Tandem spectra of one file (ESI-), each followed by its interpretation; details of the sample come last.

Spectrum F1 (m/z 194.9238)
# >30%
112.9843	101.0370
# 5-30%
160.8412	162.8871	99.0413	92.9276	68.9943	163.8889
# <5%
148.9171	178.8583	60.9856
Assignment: Likely inorganic or metal-containing ion. Confidence 0.80. The spectrum may be mixed. tR 29.0 min. CE 21.5.

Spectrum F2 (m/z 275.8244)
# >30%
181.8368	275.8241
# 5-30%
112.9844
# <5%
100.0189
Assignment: Likely inorganic or metal-containing ion. A better scan would help confirm this. Confidence 0.78. tR 29.7 min. CE 21.5.

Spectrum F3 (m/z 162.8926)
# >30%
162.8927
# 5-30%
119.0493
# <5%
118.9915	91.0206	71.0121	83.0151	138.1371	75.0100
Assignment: Likely inorganic or metal-containing ion. A better scan would help confirm this. Confidence 0.78. The spectrum may be mixed. tR 30.0 min. CE 21.5.

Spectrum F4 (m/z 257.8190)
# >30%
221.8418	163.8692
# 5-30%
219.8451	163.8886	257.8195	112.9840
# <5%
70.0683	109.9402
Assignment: Likely inorganic or metal-containing ion. Confidence 0.80. tR 30.0 min. CE 21.5.

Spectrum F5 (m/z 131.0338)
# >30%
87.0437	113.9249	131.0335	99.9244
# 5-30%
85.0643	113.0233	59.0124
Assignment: Mass differences fit CO2 to 87.0437. The spectrum may be mixed. tR 30.2 min. CE 21.5.

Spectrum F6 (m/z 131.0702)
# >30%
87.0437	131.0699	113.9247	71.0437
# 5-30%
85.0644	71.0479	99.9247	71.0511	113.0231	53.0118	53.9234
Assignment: Unknown. The spectrum may be mixed. tR 30.4 min. CE 21.5.

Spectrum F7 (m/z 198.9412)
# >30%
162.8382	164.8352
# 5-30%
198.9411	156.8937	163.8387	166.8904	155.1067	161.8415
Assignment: Likely inorganic or metal-containing ion. Confidence 0.80. The spectrum may be mixed. tR 30.6 min. CE 21.5.

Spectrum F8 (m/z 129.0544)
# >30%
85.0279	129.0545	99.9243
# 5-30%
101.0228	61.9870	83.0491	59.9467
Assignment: Not annotated. The spectrum may be mixed. tR 30.9 min. CE 21.5.

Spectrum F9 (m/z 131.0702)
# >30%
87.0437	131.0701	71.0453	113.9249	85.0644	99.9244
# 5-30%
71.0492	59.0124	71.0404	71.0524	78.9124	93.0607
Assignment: Mass differences fit CH2O2 to 85.0644. The spectrum may be mixed. tR 31.0 min. CE 21.5.

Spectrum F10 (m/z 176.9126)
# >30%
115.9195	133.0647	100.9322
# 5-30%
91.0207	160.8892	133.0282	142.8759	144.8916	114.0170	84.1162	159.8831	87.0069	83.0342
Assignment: Likely inorganic or metal-containing ion. Confidence 0.80. tR 31.1 min. CE 21.5.

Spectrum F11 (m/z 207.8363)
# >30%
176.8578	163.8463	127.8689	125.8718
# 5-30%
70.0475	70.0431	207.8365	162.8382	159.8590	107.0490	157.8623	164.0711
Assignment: Likely inorganic or metal-containing ion. Confidence 0.80. The spectrum may be mixed. tR 31.5 min. CE 21.5.

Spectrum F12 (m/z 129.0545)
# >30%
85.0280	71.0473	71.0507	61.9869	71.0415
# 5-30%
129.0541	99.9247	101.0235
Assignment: Not annotated. The spectrum may be mixed. tR 32.2 min. CE 21.5.

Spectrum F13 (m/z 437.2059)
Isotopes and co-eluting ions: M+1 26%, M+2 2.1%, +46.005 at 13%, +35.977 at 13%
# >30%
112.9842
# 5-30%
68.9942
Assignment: Tentative composition C23H30N2NaO5-. This ion alone may not settle the call. tR 33.0 min. CE 21.5.

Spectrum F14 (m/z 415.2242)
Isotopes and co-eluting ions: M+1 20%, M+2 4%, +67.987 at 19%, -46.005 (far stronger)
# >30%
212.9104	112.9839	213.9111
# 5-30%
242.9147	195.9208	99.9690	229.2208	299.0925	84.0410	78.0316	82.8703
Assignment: Tentative composition C23H31N2O5-. A better scan would help confirm this. Some main peaks are unassigned, so the spectrum may be mixed. tR 33.0 min. CE 21.5.

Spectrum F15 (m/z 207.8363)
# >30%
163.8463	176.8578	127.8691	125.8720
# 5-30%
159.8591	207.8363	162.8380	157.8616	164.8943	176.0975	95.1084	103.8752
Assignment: Likely inorganic or metal-containing ion. Confidence 0.80. The spectrum may be mixed. tR 33.3 min. CE 21.5.

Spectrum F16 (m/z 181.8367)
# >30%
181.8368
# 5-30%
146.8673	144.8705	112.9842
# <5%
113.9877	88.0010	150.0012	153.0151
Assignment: Likely inorganic or metal-containing ion. Confidence 0.80. tR 33.5 min. CE 21.5.

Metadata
Species: Solanum lycopersicum
Mass spectrometer: Thermo Q Exactive Plus Orbitrap
Extract: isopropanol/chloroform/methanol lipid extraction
Material: roots
Method: C30 reversed phase, negative mode
Strain: Moneymaker
Treatment: control (no waterlogging)
Sample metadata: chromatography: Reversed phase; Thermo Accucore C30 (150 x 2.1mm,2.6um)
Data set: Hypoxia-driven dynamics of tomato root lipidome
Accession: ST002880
